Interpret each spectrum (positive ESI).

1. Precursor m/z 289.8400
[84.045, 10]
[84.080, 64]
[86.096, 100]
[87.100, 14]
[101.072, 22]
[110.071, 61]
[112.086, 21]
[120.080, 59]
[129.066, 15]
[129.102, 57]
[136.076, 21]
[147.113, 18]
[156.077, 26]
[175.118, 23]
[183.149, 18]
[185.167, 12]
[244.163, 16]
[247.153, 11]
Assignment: Fragments with one fitting formula: 86.096 C5H12N+, 84.080 C5H10N+, 84.045 C4H6NO+. Possible markers: 86.096 (leucine or isoleucine immonium), 84.080 (lysine or pipecolate immonium). It comes off at 132 s.

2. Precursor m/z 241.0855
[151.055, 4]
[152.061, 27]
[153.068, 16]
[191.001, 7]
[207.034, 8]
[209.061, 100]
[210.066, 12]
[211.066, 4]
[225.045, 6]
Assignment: Likely formula C15H12O3 ([M+H]+, ion C15H13O3+). This scan alone may not settle the call. It comes off at 229 s.
Ranked candidates for C15H12O3 [M+H]+: Methyl 2-benzoylbenzoate, COC(=O)c1ccccc1C(=O)c1ccccc1 (0.28) | not listed (0.72)
Fragment ions: m/z 209.061 C14H9O2+ loss of CH4O

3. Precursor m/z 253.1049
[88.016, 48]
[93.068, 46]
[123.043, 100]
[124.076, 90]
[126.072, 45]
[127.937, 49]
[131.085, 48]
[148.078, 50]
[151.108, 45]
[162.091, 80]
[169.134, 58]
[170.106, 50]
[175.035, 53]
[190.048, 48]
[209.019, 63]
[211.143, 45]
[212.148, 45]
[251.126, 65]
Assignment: Fragments with one fitting formula: 151.108 C5H15N2O3+, 131.085 C10H11+, 124.076 C7H10NO+. It comes off at 247 s.

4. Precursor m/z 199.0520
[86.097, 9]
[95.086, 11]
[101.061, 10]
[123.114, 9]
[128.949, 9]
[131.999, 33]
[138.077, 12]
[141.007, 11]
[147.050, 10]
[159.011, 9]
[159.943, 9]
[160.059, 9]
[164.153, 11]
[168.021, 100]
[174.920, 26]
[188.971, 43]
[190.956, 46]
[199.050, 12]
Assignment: Fragments with one fitting formula: 95.086 C7H11+. It comes off at 234 s.

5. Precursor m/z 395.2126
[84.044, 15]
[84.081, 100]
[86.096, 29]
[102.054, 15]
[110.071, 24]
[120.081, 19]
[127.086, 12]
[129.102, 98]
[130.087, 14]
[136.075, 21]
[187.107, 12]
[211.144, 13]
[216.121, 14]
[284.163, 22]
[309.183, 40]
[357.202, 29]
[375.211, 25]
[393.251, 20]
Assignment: Fragments with one fitting formula: 120.081 C8H10N+, 86.096 C5H12N+, 84.081 C5H10N+, 84.044 C4H6NO+. Possible markers: 120.081 (phenylalanine immonium), 86.096 (leucine or isoleucine immonium), 84.081 (lysine or pipecolate immonium). It comes off at 132 s.

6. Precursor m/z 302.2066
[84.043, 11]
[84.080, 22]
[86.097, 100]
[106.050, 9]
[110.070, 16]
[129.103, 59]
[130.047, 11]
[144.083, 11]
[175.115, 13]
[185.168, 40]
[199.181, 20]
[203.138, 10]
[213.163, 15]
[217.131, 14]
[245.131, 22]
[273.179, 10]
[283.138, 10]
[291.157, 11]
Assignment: Likely formula C14H27N3O4 ([M+H]+, ion C14H28N3O4+). This scan alone may not settle the call. It comes off at 80 s.
Ranked candidates for C14H27N3O4 [M+H]+: Leu-Ile-Gly, CCC(C)C(NC(=O)C(N)CC(C)C)C(=O)NCC(=O)O (0.12) | Leu-Val-Ala, CC(C)CC(N)C(=O)NC(C(=O)NC(C)C(=O)O)C(C)C (0.05) | Ile-Gly-Ile, CCC(C)C(N)C(=O)NCC(=O)NC(C(=O)O)C(C)CC (0.03) | Val-Ile-Ala, CCC(C)C(NC(=O)C(N)C(C)C)C(=O)NC(C)C(=O)O (0.03) | not listed (0.77)
Fragment ions: m/z 199.181 C11H23N2O+ loss of C3H5NO3 | m/z 129.103 C6H13N2O+ loss of C8H15NO3 | m/z 106.050 C3H8NO3+ loss of C11H20N2O | m/z 86.097 C5H12N+ | m/z 84.080 C5H10N+

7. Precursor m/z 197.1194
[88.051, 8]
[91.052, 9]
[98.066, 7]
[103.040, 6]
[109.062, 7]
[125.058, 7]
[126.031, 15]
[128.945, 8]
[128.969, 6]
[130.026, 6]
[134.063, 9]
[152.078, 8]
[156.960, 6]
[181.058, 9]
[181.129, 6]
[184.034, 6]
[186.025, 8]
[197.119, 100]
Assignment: Fragments with one fitting formula: 103.040 C4H7O3+. It comes off at 209 s.

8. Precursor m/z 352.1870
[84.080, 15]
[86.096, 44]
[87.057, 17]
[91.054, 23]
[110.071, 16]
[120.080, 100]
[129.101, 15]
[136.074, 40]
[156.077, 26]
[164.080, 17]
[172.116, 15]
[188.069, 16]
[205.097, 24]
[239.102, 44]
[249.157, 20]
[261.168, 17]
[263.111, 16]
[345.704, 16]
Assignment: Tentative composition C17H26N3O5+. This scan alone may not settle the call. It comes off at 89 s.
Ranked candidates for C17H25N3O5 [M+H]+: Tyr-Leu-Gly, CC(C)CC(NC(=O)C(N)Cc1ccc(O)cc1)C(=O)NCC(=O)O (0.13) | Tyr-Ile-Gly, CCC(C)C(NC(=O)C(N)Cc1ccc(O)cc1)C(=O)NCC(=O)O (0.06) | Leu-Tyr-Gly, CC(C)CC(N)C(=O)NC(Cc1ccc(O)cc1)C(=O)NCC(=O)O (0.04) | not listed (0.77)
Fragment ions: m/z 205.097 C11H13N2O2+ loss of C6H13NO3 | m/z 156.077 C6H10N3O2+ loss of C11H16O3 | m/z 120.080 C8H10N+ | m/z 110.071 C5H8N3+ | m/z 91.054 C7H7+ | m/z 86.096 C5H12N+ | m/z 84.080 C5H10N+

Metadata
Sample origin: Eggerthella lenta
MS platform: maXis
Preparation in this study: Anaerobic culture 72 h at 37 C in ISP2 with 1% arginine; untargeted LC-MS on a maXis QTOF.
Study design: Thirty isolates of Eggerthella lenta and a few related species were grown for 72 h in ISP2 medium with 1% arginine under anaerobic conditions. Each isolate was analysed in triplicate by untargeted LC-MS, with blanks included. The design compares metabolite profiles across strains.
This injection: time: 72 h; medium: ISP2 with 1% arginine; method: maXis; setting: anaerobic, 37 C; strain: 1160AFAAUCSF
Dataset: UCSF E lenta cultures of 30 isolates
